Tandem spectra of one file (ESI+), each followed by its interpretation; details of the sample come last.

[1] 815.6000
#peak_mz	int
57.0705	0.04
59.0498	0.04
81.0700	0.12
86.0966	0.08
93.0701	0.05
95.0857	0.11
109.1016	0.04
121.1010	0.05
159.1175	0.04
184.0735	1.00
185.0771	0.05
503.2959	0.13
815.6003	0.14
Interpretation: Fragments with one fitting formula: 95.0857 C7H11+, 86.0966 C5H12N+, 81.0700 C6H9+. Elutes at 7.3 min.

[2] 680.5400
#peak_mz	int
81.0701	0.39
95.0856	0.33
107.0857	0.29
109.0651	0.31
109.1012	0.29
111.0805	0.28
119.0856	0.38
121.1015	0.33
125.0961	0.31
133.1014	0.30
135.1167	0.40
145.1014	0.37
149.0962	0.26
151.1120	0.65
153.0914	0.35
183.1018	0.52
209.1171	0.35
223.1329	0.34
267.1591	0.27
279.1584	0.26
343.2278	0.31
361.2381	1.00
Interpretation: Tentative formulas, best first: C35H74N3O9+, score 0.20. Fragments with one fitting formula: 151.1120 C10H15O+, 145.1014 C11H13+, 135.1167 C10H15+, 119.0856 C9H11+, 109.1012 C8H13+, 109.0651 C7H9O+, 107.0857 C8H11+, 95.0856 C7H11+, 81.0701 C6H9+. Elutes at 7.2 min.

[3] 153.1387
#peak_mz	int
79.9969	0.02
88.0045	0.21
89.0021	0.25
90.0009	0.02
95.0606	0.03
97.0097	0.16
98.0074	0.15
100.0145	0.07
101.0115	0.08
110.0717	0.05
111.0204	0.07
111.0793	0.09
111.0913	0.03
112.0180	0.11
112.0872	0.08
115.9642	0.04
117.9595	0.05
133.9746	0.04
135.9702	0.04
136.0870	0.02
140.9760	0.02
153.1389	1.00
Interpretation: Ion formula C9H17N2+; adduct and structure open. This ion alone may not settle the call. Elutes at 7.2 min.

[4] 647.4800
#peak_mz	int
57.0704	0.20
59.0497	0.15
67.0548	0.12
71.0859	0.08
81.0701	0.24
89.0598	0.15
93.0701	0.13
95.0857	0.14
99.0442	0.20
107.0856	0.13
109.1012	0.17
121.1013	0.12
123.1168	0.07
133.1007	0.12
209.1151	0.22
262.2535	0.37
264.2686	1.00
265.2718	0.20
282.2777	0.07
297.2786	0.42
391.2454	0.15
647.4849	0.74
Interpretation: Fragments with one fitting formula: 123.1168 C9H15+, 109.1012 C8H13+, 107.0856 C8H11+, 95.0857 C7H11+, 93.0701 C7H9+, 89.0598 C4H9O2+, 81.0701 C6H9+, 71.0859 C5H11+, 67.0548 C5H7+, 59.0497 C3H7O+, 57.0704 C4H9+. Elutes at 7.2 min.

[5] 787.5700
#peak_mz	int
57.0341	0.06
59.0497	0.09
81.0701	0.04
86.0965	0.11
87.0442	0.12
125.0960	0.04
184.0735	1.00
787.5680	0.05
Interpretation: Fragments with one fitting formula: 87.0442 C4H7O2+, 86.0965 C5H12N+, 59.0497 C3H7O+, 57.0341 C3H5O+. Elutes at 7.2 min.

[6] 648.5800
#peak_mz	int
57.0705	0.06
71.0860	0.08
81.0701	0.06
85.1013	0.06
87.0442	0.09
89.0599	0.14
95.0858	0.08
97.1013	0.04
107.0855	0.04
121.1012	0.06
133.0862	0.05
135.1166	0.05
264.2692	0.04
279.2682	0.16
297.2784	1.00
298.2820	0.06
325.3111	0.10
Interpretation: Tentative formulas, best first: C37H78NO7+, score 0.09. Fragments with one fitting formula: 135.1166 C10H15+, 95.0858 C7H11+, 89.0599 C4H9O2+, 87.0442 C4H7O2+, 85.1013 C6H13+, 81.0701 C6H9+, 71.0860 C5H11+, 57.0705 C4H9+. Elutes at 7.2 min.

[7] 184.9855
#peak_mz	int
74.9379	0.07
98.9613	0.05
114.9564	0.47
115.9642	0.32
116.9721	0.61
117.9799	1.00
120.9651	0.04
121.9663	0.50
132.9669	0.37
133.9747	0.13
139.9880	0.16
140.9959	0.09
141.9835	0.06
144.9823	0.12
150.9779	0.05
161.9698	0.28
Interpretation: Likely inorganic or metal-containing ion. Confidence 0.80. Elutes at 7.2 min.

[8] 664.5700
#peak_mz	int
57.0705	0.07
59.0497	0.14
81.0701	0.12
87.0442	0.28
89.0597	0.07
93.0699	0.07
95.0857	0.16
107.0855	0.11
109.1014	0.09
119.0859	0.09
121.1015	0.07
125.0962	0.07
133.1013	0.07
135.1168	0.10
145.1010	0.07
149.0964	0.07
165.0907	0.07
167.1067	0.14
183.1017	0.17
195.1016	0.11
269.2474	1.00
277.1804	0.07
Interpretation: Tentative formulas, best first: C44H74NO3+, score 0.31. Fragments with one fitting formula: 149.0964 C10H13O+, 145.1010 C11H13+, 135.1168 C10H15+, 119.0859 C9H11+, 109.1014 C8H13+, 107.0855 C8H11+, 95.0857 C7H11+, 93.0699 C7H9+, 89.0597 C4H9O2+, 87.0442 C4H7O2+, 81.0701 C6H9+, 59.0497 C3H7O+, 57.0705 C4H9+. Elutes at 7.3 min.

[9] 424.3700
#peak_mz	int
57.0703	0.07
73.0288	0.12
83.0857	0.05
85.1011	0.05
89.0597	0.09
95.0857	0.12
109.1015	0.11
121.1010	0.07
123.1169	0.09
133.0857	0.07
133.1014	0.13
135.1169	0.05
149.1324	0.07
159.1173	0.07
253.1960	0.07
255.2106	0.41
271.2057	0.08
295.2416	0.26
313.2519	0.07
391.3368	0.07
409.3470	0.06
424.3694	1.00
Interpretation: Fragments with one fitting formula: 159.1173 C12H15+, 149.1324 C11H17+, 135.1169 C10H15+, 123.1169 C9H15+, 109.1015 C8H13+, 95.0857 C7H11+, 89.0597 C4H9O2+, 85.1011 C6H13+, 83.0857 C6H11+, 73.0288 C3H5O2+, 57.0703 C4H9+. Elutes at 7.3 min.

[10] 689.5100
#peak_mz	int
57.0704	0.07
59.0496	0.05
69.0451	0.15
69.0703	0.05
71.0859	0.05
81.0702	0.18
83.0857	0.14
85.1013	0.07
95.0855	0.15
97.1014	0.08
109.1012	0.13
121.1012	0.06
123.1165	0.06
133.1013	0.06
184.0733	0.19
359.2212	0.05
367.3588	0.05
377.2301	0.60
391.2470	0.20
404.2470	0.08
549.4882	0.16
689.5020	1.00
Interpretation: Fragments with one fitting formula: 123.1165 C9H15+, 109.1012 C8H13+, 97.1014 C7H13+, 95.0855 C7H11+, 85.1013 C6H13+, 83.0857 C6H11+, 81.0702 C6H9+, 71.0859 C5H11+, 69.0703 C5H9+, 69.0451 C3H5N2+, 59.0496 C3H7O+, 57.0704 C4H9+. Elutes at 7.3 min.

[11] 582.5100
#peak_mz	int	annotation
57.0705	0.18	C4H9+
81.0701	0.48	C6H9+
95.0858	0.23	C7H11+
97.0648	0.24	C6H9O+
99.0441	1.00	C5H7O2+
105.0700	0.15	C8H9+
107.0856	0.14	C8H11+
109.0649	0.15	C7H9O+
109.1012	0.28	C8H13+
119.0858	0.33	C9H11+
121.1012	0.14
135.1169	0.22	C10H15+
139.0754	0.14	C8H11O2+
141.0910	0.22	C8H13O2+
159.1171	0.86	C12H15+
163.1118	0.16	C11H15O+
177.1279	0.19	C12H17O+
181.1231	0.22	C11H17O2+
199.1481	0.15	C15H19+
221.1552	0.17
235.1694	0.40	C15H23O2+
564.5753	0.18
Interpretation: Ion formula probably C35H68NO5+. This ion alone may not settle the call. Confidence 0.75. Elutes at 7.2 min.

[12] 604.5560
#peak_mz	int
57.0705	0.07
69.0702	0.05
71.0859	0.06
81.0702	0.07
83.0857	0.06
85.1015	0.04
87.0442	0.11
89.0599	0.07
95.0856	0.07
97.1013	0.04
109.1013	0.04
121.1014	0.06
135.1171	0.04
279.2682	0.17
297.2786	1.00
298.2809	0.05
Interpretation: Fragments with one fitting formula: 95.0856 C7H11+, 89.0599 C4H9O2+, 87.0442 C4H7O2+, 83.0857 C6H11+, 81.0702 C6H9+, 71.0859 C5H11+, 57.0705 C4H9+. Elutes at 7.3 min.

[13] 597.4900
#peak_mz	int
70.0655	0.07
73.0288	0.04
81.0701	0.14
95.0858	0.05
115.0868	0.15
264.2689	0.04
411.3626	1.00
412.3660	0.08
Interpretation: Fragments with one fitting formula: 115.0868 C5H11N2O+, 95.0858 C7H11+, 81.0701 C6H9+, 70.0655 C4H8N+. Elutes at 7.2 min.

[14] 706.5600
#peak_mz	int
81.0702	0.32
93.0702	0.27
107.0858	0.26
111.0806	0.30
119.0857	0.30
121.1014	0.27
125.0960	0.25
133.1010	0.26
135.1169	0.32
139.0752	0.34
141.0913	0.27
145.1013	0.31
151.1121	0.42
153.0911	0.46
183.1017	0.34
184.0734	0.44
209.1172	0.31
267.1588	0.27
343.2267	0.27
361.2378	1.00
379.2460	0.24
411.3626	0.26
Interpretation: Fragments with one fitting formula: 151.1121 C10H15O+, 145.1013 C11H13+, 141.0913 C8H13O2+, 135.1169 C10H15+, 119.0857 C9H11+, 107.0858 C8H11+, 93.0702 C7H9+, 81.0702 C6H9+. Elutes at 7.2 min.

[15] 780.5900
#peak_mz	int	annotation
59.0497	0.52	C3H7O+
69.0704	0.12	C5H9+
81.0701	0.19	C6H9+
87.0442	1.00	C4H7O2+
93.0699	0.15	C7H9+
95.0856	0.24	C7H11+
99.0440	0.10	C5H7O2+
107.0855	0.14	C8H11+
109.1013	0.15	C8H13+
111.0805	0.13	C7H11O+
121.1011	0.13
123.0805	0.12
125.0962	0.16
133.1012	0.16
149.0964	0.17	C10H13O+
151.1117	0.27	C10H15O+
163.1122	0.07	C11H15O+
165.0920	0.11	C10H13O2+
167.1070	0.20	C10H15O2+
184.0737	0.43	C5H15NO4P+
443.2799	0.16	C23H42NO5P+•
447.3473	0.13	C28H47O4+
Interpretation: Ion formula probably C45H83NO7P+. This ion alone may not settle the call. Confidence 0.56. Elutes at 7.2 min.

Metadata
Organism: Homo sapiens
Instrument: Q Exactive
Preparation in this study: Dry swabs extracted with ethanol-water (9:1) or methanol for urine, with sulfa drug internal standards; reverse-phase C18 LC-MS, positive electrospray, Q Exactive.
Material: oral cavity
Clinical group: healthy
Extract: ethanol-water (9:1)
Method: C18 positive ESI, Q Exactive
Project: Amerindians UrbanizationGradient
